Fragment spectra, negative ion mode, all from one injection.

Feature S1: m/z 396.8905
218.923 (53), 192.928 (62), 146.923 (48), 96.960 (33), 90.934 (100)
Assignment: Reads as inorganic or metal-containing ion. Estimated probability 0.65.

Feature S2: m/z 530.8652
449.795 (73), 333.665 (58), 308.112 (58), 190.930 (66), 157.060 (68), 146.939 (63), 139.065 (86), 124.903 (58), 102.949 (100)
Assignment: Reads as inorganic or metal-containing ion. Estimated probability 0.65.

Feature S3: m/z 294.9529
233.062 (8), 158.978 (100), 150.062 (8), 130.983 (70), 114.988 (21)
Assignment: Reads as inorganic or metal-containing ion. Estimated probability 0.80.

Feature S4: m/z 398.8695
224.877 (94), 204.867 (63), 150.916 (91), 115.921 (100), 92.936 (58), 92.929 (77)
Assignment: Reads as inorganic or metal-containing ion. Estimated probability 0.65.

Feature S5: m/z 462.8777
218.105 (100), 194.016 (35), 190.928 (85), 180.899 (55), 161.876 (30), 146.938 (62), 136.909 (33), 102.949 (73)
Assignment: Reads as inorganic or metal-containing ion. Estimated probability 0.65.

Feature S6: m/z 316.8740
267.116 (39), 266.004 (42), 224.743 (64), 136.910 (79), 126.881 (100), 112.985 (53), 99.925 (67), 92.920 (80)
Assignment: Reads as inorganic or metal-containing ion. Estimated probability 0.65.

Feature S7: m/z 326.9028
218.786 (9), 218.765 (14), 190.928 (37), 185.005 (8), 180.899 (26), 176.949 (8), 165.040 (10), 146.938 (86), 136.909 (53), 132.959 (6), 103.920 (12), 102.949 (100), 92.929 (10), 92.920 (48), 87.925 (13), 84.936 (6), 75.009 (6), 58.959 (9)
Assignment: Reads as inorganic or metal-containing ion. Estimated probability 0.80.

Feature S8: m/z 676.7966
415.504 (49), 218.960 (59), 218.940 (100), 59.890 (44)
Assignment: Reads as inorganic or metal-containing ion. Estimated probability 0.65.

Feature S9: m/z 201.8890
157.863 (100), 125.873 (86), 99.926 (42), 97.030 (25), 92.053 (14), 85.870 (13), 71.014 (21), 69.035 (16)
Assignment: Reads as inorganic or metal-containing ion. Estimated probability 0.65.

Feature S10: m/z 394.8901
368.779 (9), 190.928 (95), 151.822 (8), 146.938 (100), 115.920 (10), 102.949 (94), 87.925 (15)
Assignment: Reads as inorganic or metal-containing ion. Estimated probability 0.80.

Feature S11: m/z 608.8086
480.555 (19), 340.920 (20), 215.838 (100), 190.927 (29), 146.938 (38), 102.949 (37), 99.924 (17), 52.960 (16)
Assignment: Reads as inorganic or metal-containing ion. Estimated probability 0.65.

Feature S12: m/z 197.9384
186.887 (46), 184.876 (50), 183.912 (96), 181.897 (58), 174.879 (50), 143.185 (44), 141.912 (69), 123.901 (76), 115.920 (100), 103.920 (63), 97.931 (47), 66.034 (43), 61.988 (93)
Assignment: Reads as inorganic or metal-containing ion. Estimated probability 0.65.

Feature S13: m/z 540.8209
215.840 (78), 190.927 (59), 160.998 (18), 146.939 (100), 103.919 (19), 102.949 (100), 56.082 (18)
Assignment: Reads as inorganic or metal-containing ion. Estimated probability 0.65.

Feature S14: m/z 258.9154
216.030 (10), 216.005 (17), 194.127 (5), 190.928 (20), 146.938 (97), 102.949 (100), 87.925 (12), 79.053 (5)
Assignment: Reads as inorganic or metal-containing ion. Estimated probability 0.80.

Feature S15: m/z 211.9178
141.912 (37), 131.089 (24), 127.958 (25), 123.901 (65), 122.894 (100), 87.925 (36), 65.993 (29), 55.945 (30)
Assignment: Reads as inorganic or metal-containing ion. Estimated probability 0.65.

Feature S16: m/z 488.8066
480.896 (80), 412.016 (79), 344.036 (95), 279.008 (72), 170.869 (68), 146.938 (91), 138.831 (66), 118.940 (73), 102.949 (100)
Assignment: Reads as inorganic or metal-containing ion. Estimated probability 0.65.

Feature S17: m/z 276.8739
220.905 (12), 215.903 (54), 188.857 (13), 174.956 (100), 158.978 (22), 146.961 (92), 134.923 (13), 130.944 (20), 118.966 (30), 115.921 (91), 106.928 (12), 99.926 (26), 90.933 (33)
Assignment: Reads as inorganic or metal-containing ion. Estimated probability 0.65.

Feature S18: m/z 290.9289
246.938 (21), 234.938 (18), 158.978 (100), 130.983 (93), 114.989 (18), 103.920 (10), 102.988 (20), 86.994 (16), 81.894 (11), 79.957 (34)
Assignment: Reads as inorganic or metal-containing ion. Estimated probability 0.65.

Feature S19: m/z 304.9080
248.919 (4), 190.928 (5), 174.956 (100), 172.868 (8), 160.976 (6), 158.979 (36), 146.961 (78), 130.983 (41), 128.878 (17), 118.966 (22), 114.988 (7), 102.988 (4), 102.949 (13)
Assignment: Reads as inorganic or metal-containing ion. Estimated probability 0.80.

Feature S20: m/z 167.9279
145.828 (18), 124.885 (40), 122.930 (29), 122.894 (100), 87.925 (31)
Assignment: Reads as inorganic or metal-containing ion. Estimated probability 0.65.

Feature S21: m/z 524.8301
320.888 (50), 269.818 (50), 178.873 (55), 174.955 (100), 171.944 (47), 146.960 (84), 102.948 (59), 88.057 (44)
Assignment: Reads as inorganic or metal-containing ion. Estimated probability 0.65.

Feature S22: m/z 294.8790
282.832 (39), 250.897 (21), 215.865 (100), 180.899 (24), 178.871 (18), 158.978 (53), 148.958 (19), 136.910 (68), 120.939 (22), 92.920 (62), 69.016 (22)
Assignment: Reads as inorganic or metal-containing ion. Estimated probability 0.65.

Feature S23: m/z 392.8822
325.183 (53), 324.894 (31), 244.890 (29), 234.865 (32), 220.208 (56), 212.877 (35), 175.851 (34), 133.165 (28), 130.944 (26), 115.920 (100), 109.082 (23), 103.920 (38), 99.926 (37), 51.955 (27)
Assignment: Reads as inorganic or metal-containing ion. Estimated probability 0.65.

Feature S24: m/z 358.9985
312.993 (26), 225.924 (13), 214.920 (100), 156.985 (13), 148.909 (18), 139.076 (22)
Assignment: Reads as inorganic or metal-containing ion. Estimated probability 0.65.

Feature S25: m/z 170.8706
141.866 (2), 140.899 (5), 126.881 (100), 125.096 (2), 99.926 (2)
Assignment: Reads as inorganic or metal-containing ion. Estimated probability 0.65.
